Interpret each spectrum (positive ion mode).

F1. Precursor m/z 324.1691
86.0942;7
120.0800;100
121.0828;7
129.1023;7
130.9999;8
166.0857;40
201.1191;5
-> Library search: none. No confident formula. By mass alone: 129.1023 C6H13N2O+, 120.0800 C8H10N+. Often a marker: 120.0800 (phenylalanine immonium); isomers are possible. Eluted at 0.5 min.

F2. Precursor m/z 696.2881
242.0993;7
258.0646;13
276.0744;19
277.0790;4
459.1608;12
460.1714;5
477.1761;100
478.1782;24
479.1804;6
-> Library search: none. Tentative formulas, best first: C37H43N3NaO9+ 0.25. Eluted at 0.7 min.

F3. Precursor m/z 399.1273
115.9599;4
139.0349;4 (C2H7N2O5+)
209.0753;4
279.0825;15 (C12H16NaO6+ loss of C5H4N4)
280.0883;9 (C10H15N3NaO5+ loss of C7H5NO)
316.9832;4
332.9394;4
356.1197;8 (C16H19N3NaO5+ loss of HNCO)
357.1234;7
382.0930;6
399.1251;100 (precursor)
-> Tentatively Riboflavin, Cc1cc2nc3c(=O)[nH]c(=O)nc-3n(CC(O)C(O)C(O)CO)c2cc1C (C17H20N4O6, [M+Na]+). Likely class: Pteridines and derivatives. Eluted at 3.3 min.
Ranked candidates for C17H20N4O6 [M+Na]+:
Riboflavin, Cc1cc2nc3c(=O)[nH]c(=O)nc-3n(CC(O)C(O)C(O)CO)c2cc1C, p=0.69
Cc1cc2nc(-c3nnco3)c(=O)n(CC(O)C(O)C(O)CO)c2cc1C, p=0.07
Cc1cc(CC(O)C(O)C(O)CO)c2nc3[nH]c(=O)[nH]c(=O)c3nc2c1C, p=0.05
not listed, p=0.19

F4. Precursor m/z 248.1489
72.0448;16 (C3H6NO+ loss of C8H16O4)
73.0283;9 (C3H5O2+ loss of C8H17NO3)
85.0645;15 (C5H9O+ loss of C6H13NO4)
95.0488;14 (C6H7O+ loss of C5H15NO4)
98.0235;29 (C4H4NO2+ loss of C7H18O3)
101.0607;10
102.0541;24 (C4H8NO2+ loss of C7H14O3)
113.0596;11 (C6H9O2+ loss of C5H13NO3)
118.0858;100 (C5H12NO2+ (*NCCC(=O)OCC))
119.0862;11
124.0748;51 (C7H10NO+ loss of C4H12O4)
142.0845;16
144.0650;7 (C6H10NO3+ loss of C5H12O2)
160.0965;17 (C7H14NO3+ (*CNC(=O)C(O)C(C)(C)CO))
166.0834;9
184.0973;12
202.1074;10 (C9H16NO4+ loss of C2H6O)
230.1403;14
-> [M+H]+ of C11H21NO5, probably CCOC(=O)CCNC(=O)C(O)C(C)(C)CO. Eluted at 3.4 min.
Ranked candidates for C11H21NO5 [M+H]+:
CCOC(=O)CCNC(=O)C(O)C(C)(C)CO, p=0.72
not listed, p=0.28

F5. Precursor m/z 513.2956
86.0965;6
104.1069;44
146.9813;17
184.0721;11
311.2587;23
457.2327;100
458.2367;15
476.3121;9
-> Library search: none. No confident formula. Neutral losses: C4H8 to 457.2327. By mass alone: 104.1069 C5H14NO+, 86.0965 C5H12N+. Often a marker: 104.1069 (choline); isomers are possible. Eluted at 6.6 min.

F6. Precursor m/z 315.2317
81.0699;5 (C6H9+)
97.0642;69 (C6H9O+)
107.0843;5 (C8H11+)
109.0646;100 (C7H9O+)
110.0662;6
119.0863;5
123.0795;21 (C8H11O+ loss of C13H20O)
131.0854;10 (C10H11+ loss of C11H20O2)
133.1003;7 (C10H13+ loss of C11H18O2)
137.0976;7
147.1160;8 (C11H15+ loss of C10H16O2)
159.1166;9 (C12H15+ loss of C9H16O2)
213.1655;5
239.1783;7 (C18H23+ loss of C3H8O2)
255.2105;7 (C19H27+ loss of C2H4O2)
279.2080;5
297.2209;10 (C21H29O+ loss of H2O)
315.2315;20 (precursor)
-> Tentatively progesterone, CC(=O)C1CCC2C3CCC4=CC(=O)CCC4(C)C3CCC12C (C21H30O2, [M+H]+). Eluted at 6.6 min.
Ranked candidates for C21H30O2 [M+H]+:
progesterone, CC(=O)C1CCC2C3CCC4=CC(=O)CCC4(C)C3CCC12C, p=0.53
CC(=O)C1CCC2C1CCC1(C)C2CCC2=CC(=O)CCC21C, p=0.16
CC(=O)C1CCC2C3CCC4=CC(=O)CCC4C3(C)CCC12C, p=0.06
CC(=O)C1CCC2C3CCC4=CCC(=O)CC4(C)C3CCC12C, p=0.04
not listed, p=0.21

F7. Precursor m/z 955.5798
184.0731;26 (C5H15NO4P+)
216.0652;8 (C12H10NO3+)
237.1152;10
337.2723;79 (C21H37O3+)
338.2685;19 (C20H36NO3+)
361.2724;14 (C23H37O3+)
460.2825;17 (C30H38NO3+)
461.2827;12
478.2920;100
479.1898;10
479.2911;23
482.3301;11
502.2891;19
503.3034;8
522.2596;9
524.2689;8
542.3283;8
566.3362;9 (C27H54NO7P2+)
-> A weak lead: LPE 18:2, C23H44NO7P, [2M+H]+. Another ion of the same compound would help confirm this. Eluted at 6.8 min.

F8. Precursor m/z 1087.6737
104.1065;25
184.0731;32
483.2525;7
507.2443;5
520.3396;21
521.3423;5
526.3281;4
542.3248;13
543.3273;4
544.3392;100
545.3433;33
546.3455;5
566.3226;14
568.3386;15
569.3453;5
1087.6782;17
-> Ion formula C56H101N2O14P2+; adduct and structure open. Much of the strong signal is not assigned to this ion. Eluted at 6.8 min.

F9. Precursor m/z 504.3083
86.0963;8 (C5H12N+)
104.1063;49 (C5H14NO+)
120.9669;7
121.1012;10 (C9H13+)
146.9816;10
164.0064;8
184.0735;100 (C5H15NO4P+)
185.0761;14
313.2718;20 (C19H37O3+ loss of C6H10NO4P)
314.2746;7
332.2954;8
339.2878;37 (C21H39O3+ loss of C4H8NO4P)
363.2873;35 (C23H39O3+ loss of C2H8NO4P)
364.2904;7
459.2471;50 (C23H40O7P+ loss of C2H7N)
460.2481;12
478.3349;10
496.3375;32
-> Tentative composition C25H47NO7P+. Eluted at 7.0 min.

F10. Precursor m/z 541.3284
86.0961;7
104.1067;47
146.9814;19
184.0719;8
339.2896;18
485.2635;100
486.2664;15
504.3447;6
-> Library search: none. No confident formula. Neutral losses: C4H8 to 485.2635. By mass alone: 104.1067 C5H14NO+, 86.0961 C5H12N+. Often a marker: 104.1067 (choline); isomers are possible. Eluted at 7.2 min.

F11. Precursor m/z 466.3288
95.0846;5 (C7H11+)
98.9830;8 (H4O4P+)
101.0601;4 (C5H9O2+)
109.0991;4
123.0395;5
142.0268;7
155.0085;5
173.0178;6
223.0936;7
237.1104;7
292.2997;100 (C20H38N+ loss of C3H11O6P)
293.3028;24
310.3104;34 (C20H40NO+ loss of C3H9O5P)
311.3119;7
327.2874;11 (C20H39O3+ loss of C3H10NO3P)
390.2765;5 (C20H41NO4P+ loss of C3H8O2)
446.3018;7
464.3119;5
-> Probably LPE O-18:1, C23H48NO6P, as [M+H]+. Eluted at 7.3 min.

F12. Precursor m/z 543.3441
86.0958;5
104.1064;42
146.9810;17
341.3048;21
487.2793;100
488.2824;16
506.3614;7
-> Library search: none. No confident formula. Neutral losses: C4H8 to 487.2793. By mass alone: 104.1064 C5H14NO+, 86.0958 C5H12N+. Often a marker: 104.1064 (choline); isomers are possible. Eluted at 7.7 min.

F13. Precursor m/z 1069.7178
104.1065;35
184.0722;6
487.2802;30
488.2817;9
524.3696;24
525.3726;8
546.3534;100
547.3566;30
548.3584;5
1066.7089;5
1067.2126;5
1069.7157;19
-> Ion formula C52H108N2NaO14P2+; adduct and structure open. Much of the strong signal is not assigned to this ion. Eluted at 7.7 min.

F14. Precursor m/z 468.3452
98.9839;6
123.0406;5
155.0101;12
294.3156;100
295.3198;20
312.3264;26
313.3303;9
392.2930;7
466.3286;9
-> Ion formula C23H51NO6P+; adduct and structure open. Eluted at 7.7 min.

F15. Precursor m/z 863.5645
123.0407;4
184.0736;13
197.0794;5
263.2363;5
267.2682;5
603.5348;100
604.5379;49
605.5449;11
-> Ion formula C45H84O13P+; adduct and structure open. Eluted at 8.7 min.

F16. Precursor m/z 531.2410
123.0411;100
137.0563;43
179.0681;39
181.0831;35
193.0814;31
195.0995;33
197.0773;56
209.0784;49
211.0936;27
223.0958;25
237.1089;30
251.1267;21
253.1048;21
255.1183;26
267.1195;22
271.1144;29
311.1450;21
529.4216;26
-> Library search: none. No confident formula. Eluted at 13.0 min.

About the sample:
Species named by the depositors: Homo sapiens
Acquired on: maXis
Preparation in this study: Ethanol extraction of food, fecal and plasma samples; C18 reversed-phase UHPLC, positive polarity, Bruker maXis Impact qTOF LC-MS/MS.
Study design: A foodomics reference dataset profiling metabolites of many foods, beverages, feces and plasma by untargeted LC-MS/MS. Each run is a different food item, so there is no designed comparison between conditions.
Material: egg
Method: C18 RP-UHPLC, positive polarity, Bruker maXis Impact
Extract: ethanol
Title: CIAO C18-LC-MS/MS Positive Polarity
